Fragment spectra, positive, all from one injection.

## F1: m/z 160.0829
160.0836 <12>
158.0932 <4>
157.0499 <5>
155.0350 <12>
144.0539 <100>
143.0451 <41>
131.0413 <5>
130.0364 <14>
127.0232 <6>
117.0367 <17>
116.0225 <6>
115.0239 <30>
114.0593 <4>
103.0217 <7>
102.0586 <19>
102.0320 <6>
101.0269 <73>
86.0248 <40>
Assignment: Mass differences fit C2H7N to 115.0239. RT 0.3 min.

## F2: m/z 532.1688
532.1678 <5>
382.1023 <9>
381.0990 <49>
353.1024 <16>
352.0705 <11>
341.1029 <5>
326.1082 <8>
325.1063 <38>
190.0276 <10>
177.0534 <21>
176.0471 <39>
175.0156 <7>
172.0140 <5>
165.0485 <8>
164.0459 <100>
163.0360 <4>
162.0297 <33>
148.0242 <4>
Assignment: Unassigned. RT 0.4 min.

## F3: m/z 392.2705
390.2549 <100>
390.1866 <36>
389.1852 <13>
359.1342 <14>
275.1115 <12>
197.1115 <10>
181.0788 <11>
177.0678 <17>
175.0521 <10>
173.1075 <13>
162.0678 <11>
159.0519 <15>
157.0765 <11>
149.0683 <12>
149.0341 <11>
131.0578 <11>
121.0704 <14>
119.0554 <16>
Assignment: Low-mass fragments fit 157.0765 C10H9N2+. RT 0.9 min.

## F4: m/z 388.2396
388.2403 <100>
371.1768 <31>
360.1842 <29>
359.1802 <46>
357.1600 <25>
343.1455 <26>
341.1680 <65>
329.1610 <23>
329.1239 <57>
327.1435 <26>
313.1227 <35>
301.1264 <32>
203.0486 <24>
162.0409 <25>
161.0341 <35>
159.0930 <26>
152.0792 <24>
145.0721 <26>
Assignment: Low-mass fragments fit 162.0409 C6H4N5O+. RT 1.7 min.

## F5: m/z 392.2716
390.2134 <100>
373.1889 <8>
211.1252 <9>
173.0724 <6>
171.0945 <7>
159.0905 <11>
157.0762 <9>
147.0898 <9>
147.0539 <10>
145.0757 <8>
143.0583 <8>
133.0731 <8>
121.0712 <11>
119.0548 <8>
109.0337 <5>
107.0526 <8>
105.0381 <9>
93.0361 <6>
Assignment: Low-mass fragments fit 157.0762 C10H9N2+. RT 2.9 min.

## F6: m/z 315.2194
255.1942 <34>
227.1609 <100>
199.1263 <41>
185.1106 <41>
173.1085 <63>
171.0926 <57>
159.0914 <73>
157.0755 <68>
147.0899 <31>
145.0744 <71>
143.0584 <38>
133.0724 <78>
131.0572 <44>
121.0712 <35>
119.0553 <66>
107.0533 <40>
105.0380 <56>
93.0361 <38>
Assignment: Low-mass fragments fit 157.0755 C10H9N2+. RT 5.8 min.

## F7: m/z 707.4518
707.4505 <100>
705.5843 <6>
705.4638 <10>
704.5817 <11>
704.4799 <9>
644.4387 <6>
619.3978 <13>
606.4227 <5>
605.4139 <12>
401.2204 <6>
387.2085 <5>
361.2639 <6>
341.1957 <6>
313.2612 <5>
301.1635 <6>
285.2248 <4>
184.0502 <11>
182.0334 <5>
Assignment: Ion formula probably C41H64NaO8+. A better scan would help confirm this. RT 9.1 min.

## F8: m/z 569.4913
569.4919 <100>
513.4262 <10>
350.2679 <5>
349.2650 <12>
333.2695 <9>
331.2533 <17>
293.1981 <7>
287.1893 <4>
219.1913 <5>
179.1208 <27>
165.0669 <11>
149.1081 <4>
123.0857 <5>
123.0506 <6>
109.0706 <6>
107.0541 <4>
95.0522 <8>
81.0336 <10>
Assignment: Mass differences fit C4H8 to 513.4262. Low-mass fragments fit 81.0336 C5H5O+. RT 10.7 min.

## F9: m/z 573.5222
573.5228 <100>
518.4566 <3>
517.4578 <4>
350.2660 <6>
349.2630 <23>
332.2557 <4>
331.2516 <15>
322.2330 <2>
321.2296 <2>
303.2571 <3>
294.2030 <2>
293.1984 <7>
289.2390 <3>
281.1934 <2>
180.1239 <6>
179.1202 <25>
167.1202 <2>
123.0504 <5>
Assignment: Mass differences fit C4H8 to 517.4578. RT 11.9 min.

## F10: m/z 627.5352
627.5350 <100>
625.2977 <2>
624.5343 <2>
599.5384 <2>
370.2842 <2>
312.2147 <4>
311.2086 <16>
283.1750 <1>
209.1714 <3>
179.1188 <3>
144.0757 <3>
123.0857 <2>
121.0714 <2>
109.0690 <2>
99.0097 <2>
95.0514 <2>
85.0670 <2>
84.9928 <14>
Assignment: Mass differences fit CO to 599.5384. RT 12.1 min.

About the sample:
Species: Sarcophyton glaucum
Mass spectrometer: maXis
Material: soft coral tissue, dried
Genotype: clade D
Latitude and longitude as deposited: 7.08 N, 134.26 E
Method: C18 reverse phase, ESI positive, maXis
Extract: dichloromethane-methanol (1:1)
Data set: Sarcophyton coral samples from Palau
Tags: coral
Accession: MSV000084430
